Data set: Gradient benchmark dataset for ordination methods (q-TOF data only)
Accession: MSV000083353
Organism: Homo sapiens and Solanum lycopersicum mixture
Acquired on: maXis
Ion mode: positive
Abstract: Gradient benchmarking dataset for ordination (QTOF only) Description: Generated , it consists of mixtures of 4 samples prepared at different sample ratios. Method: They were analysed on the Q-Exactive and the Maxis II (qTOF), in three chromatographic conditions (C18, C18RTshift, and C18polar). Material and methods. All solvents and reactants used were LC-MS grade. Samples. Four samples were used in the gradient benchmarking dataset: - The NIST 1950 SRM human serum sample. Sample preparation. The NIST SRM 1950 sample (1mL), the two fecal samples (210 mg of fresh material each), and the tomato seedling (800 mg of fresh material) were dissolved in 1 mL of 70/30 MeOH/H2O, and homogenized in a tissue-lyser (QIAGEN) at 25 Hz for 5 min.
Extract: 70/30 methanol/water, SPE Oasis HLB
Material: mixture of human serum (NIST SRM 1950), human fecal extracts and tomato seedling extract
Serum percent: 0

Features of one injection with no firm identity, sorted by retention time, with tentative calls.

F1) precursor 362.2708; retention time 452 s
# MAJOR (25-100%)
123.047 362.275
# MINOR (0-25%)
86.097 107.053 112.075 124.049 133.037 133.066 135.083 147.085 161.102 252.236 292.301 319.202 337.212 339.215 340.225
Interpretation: Fragments with one fitting formula: 112.075 C6H10NO+, 86.097 C5H12N+.

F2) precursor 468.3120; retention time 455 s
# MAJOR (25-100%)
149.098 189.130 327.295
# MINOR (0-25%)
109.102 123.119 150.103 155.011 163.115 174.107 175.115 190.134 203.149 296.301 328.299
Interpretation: Ion formula C22H47NO7P+; adduct and structure open. This scan alone may not settle the call. Much of the strong signal is not assigned to this ion.

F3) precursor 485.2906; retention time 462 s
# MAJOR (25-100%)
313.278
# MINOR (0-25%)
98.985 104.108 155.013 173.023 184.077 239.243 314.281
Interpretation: Tentative composition C22H46O9P+. Another ion of the same compound would help confirm this.

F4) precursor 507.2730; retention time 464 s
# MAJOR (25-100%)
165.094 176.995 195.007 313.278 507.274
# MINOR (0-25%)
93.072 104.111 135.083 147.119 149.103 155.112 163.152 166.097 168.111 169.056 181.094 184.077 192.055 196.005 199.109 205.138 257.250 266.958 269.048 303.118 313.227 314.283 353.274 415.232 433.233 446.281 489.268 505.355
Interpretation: Tentative composition C22H45NaO9P+.

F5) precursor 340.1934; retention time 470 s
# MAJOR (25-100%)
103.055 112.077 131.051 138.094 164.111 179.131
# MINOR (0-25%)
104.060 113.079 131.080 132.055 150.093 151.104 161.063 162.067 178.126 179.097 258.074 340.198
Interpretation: Ion formula C21H26NO3+; adduct and structure open. This scan alone may not settle the call. Much of the strong signal is not assigned to this ion.

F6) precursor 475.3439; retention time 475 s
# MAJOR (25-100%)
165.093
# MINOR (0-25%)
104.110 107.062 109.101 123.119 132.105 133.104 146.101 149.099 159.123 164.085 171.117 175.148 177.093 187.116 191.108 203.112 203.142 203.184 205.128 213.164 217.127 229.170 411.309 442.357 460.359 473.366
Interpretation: Ion formula C29H47O5+; adduct and structure open. This scan alone may not settle the call. Much of the strong signal is not assigned to this ion.

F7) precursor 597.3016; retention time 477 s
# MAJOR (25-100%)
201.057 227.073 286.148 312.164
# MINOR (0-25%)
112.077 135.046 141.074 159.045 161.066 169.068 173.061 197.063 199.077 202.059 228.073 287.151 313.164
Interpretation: Ion formula C36H41N2O6+; adduct and structure open. This scan alone may not settle the call.

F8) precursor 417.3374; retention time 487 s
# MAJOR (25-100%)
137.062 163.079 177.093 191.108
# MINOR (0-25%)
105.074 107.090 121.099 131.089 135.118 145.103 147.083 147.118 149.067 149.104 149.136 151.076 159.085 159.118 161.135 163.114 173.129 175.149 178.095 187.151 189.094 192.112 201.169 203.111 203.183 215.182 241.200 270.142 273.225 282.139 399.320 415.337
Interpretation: Tentative composition C27H45O3+. This scan alone may not settle the call.

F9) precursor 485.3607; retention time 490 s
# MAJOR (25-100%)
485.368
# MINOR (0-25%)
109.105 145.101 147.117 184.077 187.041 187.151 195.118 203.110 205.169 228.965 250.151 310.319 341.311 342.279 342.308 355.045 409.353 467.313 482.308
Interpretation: Fragments with one fitting formula: 147.117 C11H15+, 145.101 C11H13+.

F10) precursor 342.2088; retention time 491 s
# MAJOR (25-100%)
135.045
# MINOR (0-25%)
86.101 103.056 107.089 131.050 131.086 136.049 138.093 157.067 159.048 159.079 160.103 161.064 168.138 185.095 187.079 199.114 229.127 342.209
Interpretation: Ion formula C21H28NO3+; adduct and structure open.

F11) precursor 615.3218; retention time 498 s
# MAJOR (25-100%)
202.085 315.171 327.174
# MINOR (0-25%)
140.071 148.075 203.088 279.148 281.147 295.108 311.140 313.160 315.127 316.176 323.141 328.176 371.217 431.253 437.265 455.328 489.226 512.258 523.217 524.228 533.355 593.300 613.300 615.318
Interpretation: Likely formula C33H44N4O6 ([M+Na]+, ion C33H44N4NaO6+).
Structure candidates for C33H44N4O6 [M+Na]+, most likely first: 14% C=CC1=C(C)C(Cc2[nH]c(CC3=C(CCC(=O)O)C(C)C(=CC4NC(=O)C(C)C4CC)N3)c(CCC(=O)O)c2C)NC1=O; 86% other
Peak assignments: 140.071 = C7H10NO2+; 148.075 = C9H10NO+; 202.085 = C12H12NO2+; 279.148 = C18H19N2O+; 281.147 = C12H22N2NaO4+; 315.127 = C10H20N4NaO6+; 323.141 = C22H20NaO+; 327.174 = C24H23O+; 615.318 = C33H44N4NaO6+ precursor

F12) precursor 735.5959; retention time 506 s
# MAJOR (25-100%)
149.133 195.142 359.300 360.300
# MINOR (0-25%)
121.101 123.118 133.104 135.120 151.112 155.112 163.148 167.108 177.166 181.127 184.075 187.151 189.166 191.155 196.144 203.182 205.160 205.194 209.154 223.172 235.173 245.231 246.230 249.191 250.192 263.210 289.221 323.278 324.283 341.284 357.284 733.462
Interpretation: Fragments with one fitting formula: 163.148 C12H19+, 121.101 C9H13+.

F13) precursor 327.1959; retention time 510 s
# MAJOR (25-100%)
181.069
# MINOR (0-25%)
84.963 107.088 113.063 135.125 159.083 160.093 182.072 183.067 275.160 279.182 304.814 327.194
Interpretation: Ion formula C19H28NaO3+; adduct and structure open. Another ion of the same compound would help confirm this. Much of the strong signal is not assigned to this ion.

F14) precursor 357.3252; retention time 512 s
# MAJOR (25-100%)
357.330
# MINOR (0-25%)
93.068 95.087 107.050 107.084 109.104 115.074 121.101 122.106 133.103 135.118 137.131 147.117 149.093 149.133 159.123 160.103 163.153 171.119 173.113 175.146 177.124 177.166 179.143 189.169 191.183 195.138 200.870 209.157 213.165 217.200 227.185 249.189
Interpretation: Fragments with one fitting formula: 147.117 C11H15+, 121.101 C9H13+, 107.050 C7H7O+.

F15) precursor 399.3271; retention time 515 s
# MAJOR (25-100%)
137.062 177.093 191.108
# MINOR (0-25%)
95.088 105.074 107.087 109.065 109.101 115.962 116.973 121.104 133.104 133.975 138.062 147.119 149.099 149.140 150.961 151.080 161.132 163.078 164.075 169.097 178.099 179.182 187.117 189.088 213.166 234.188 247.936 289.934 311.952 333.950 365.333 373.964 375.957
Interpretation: Tentative composition C27H43O2+. This scan alone may not settle the call. Much of the strong signal is not assigned to this ion.

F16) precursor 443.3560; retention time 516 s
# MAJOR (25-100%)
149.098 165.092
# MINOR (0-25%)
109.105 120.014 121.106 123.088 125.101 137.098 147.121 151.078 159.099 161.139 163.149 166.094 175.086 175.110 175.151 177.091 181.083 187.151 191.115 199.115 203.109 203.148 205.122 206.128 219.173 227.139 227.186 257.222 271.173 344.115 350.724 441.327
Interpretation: Tentative composition C29H47O3+.
